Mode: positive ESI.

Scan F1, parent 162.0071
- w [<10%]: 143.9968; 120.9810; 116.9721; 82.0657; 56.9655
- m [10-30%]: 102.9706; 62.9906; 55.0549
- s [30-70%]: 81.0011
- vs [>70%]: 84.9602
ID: Reads as calcium adduct ion (CaC3H8NO4+). (p = 0.66). Elutes at 5.4 min.

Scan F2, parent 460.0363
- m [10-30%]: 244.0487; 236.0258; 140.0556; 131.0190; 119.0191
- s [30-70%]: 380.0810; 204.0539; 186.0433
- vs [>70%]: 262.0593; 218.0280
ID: [M+Na]+ of C12H23NO10S3; probably Glucoraphanin, C[S+]([O-])CCCCC(=NOS(=O)(=O)O)SC1OC(CO)C(O)C(O)C1O or a near isomer. (p = 0.75). Elutes at 5.5 min.
Fragment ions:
  140.0556 C3H10NO5+
  186.0433 C4H12NO5S+
  244.0487 C6H14NO7S+
  262.0593 C6H16NO8S+ loss of C6H7NaO2S2
  380.0810 C12H23NNaO7S2+ loss of SO3
Possible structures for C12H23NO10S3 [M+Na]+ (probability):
  Glucoraphanin, C[S+]([O-])CCCCC(=NOS(=O)(=O)O)SC1OC(CO)C(O)C(O)C1O, p=26%
  none of these, p=74%

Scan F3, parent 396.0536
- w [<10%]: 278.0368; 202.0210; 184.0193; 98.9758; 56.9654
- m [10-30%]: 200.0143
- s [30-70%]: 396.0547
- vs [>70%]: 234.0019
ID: Best ion formula, uncertain: C15H19NNaO6S2+. (p = 0.50). Elutes at 5.5 min.
Fragment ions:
  98.9758 H3O4S+
  184.0193 C9H7NNaS+
  200.0143 C9H7NNaOS+ loss of C6H12O5S
  396.0547 C15H19NNaO6S2+ (precursor)
Possible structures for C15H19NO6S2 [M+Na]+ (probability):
  OCC1OC(SC(CC(=S)c2ccccc2)=NO)C(O)C(O)C1O (in silico), p=17%
  none of these, p=83%

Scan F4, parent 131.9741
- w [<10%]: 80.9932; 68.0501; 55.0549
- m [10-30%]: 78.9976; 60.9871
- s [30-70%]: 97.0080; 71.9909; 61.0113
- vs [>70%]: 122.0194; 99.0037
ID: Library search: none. No confident formula. Elutes at 5.5 min.

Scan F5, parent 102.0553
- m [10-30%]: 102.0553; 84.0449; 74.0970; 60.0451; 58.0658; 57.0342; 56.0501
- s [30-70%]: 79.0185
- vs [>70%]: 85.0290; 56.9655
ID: Ion C4H8NO2+, likely [M+H]+ of C4H7NO2; structure open. (p = 0.72). Elutes at 5.5 min.
Fragment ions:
  56.0501 C3H6N+ loss of CH2O2
  57.0342 C3H5O+ loss of CH3NO
  58.0658 C3H8N+ loss of CO2
  60.0451 C2H6NO+ loss of C2H2O
  84.0449 C4H6NO+ loss of H2O
  85.0290 C4H5O2+ loss of NH3
  102.0553 C4H8NO2+ (precursor)
Possible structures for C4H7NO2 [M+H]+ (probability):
  Acetoacetamide, CC(=O)CC(N)=O, p=17%
  none of these, p=83%

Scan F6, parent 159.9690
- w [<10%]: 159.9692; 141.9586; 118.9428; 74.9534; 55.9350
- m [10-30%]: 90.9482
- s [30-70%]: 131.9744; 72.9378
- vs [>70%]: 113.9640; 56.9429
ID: Reads as inorganic or metal-containing ion. (p = 0.80). Elutes at 5.5 min.

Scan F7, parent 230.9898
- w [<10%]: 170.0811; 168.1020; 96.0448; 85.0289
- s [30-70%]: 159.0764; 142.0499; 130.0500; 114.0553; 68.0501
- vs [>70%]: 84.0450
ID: Best ion formula, uncertain: C6H8KO7+. This ion alone may not settle the call. Much of the strong signal is not assigned to this ion. Elutes at 5.5 min.

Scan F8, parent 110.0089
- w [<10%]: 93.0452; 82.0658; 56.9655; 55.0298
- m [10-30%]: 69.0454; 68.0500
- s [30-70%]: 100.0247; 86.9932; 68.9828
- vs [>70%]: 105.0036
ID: Reads as magnesium adduct ion (MgC3H4NO2+). (p = 0.80). Elutes at 5.5 min.

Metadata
Sample origin: Arabidopsis thaliana
MS platform: Q Exactive
Material: leaves
Extract: methanol-water (1:1)
Time: 3 h after wounding
Method: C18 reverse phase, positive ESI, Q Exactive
Setting: ambient light
Genotype: sulfotransferase 2a mutant
Treatment: wounding
Project: Athaliana WT mutant 0-6h positive mode
Accession: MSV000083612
